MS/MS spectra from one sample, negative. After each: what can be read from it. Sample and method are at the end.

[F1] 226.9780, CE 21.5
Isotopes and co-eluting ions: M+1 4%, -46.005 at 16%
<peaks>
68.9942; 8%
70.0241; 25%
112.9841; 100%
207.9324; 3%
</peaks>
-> Likely inorganic or metal-containing ion. A better scan would help confirm this. (p = 0.78). Observed at 376 s.

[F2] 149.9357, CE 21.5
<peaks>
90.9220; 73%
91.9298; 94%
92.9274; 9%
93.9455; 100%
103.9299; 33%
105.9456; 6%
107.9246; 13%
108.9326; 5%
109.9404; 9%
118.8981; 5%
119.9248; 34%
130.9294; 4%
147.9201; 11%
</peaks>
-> Likely inorganic or metal-containing ion. (p = 0.80). Observed at 375 s.

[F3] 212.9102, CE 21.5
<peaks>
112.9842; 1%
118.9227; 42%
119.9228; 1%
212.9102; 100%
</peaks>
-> Likely inorganic or metal-containing ion. (p = 0.80). Observed at 373 s.

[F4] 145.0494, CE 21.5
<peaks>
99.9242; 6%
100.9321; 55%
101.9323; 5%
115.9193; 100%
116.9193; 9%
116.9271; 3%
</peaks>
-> Likely inorganic or metal-containing ion. (p = 0.80) The spectrum may be mixed. Observed at 368 s.

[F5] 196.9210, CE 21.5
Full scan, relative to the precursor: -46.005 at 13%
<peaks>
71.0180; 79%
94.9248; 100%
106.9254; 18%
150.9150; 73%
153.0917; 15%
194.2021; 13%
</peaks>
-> Likely inorganic or metal-containing ion. (p = 0.80). Observed at 371 s.

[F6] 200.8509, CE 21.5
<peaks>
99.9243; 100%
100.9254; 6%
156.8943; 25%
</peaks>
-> Likely inorganic or metal-containing ion. A better scan would help confirm this. (p = 0.78) The spectrum may be mixed. Observed at 375 s.

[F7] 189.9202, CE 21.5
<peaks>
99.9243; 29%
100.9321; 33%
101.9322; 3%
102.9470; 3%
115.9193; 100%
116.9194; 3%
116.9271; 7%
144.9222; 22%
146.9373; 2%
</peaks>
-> Likely inorganic or metal-containing ion. (p = 0.80). Observed at 372 s.

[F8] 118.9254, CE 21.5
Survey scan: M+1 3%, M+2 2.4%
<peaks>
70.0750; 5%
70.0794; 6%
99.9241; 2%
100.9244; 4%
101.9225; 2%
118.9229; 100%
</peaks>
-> Likely inorganic or metal-containing ion. A better scan would help confirm this. (p = 0.78). Observed at 367 s.

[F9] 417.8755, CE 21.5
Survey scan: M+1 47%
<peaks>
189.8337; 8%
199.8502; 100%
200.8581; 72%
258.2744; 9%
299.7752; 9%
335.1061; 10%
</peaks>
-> Likely inorganic or metal-containing ion. (p = 0.80). Observed at 369 s.

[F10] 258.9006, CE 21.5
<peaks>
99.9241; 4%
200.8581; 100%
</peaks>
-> Likely inorganic or metal-containing ion. A better scan would help confirm this. (p = 0.78). Observed at 373 s.

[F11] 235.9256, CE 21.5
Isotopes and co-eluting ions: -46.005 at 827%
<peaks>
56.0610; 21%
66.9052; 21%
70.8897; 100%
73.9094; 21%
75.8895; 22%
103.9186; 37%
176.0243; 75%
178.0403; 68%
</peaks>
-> Likely inorganic or metal-containing ion. A better scan would help confirm this. (p = 0.78). Observed at 371 s.

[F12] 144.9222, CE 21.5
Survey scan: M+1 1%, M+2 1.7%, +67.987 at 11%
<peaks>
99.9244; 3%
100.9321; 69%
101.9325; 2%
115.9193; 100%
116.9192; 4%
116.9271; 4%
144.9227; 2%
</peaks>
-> Likely inorganic or metal-containing ion. (p = 0.80). Observed at 367 s.

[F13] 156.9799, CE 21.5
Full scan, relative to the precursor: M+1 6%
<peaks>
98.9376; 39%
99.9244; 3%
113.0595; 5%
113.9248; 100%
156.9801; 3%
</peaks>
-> Likely inorganic or metal-containing ion. (p = 0.80). Observed at 377 s.

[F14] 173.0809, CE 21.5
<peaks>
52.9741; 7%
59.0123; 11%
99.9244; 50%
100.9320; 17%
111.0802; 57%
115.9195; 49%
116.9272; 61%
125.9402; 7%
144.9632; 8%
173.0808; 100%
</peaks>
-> Likely inorganic or metal-containing ion. (p = 0.80). Observed at 377 s.

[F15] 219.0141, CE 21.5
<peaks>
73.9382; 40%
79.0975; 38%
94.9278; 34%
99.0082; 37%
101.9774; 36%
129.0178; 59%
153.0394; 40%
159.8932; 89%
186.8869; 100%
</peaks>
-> Likely inorganic or metal-containing ion. A better scan would help confirm this. (p = 0.78) The spectrum may be mixed. Observed at 374 s.

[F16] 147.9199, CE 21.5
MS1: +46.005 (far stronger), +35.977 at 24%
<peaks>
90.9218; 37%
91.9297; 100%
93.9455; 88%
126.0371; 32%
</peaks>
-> Likely inorganic or metal-containing ion. (p = 0.80). Observed at 369 s.

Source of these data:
Organism or sample type: Solanum lycopersicum
Mass spectrometer: Thermo Q Exactive Plus Orbitrap
Study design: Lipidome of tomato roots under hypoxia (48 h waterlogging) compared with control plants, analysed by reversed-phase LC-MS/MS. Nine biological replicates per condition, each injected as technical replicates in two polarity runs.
Sample metadata: method: C30 reversed phase, negative mode; treatment: hypoxia (48 h waterlogging); strain: Moneymaker; material: roots; extract: isopropanol/chloroform/methanol lipid extraction
Project: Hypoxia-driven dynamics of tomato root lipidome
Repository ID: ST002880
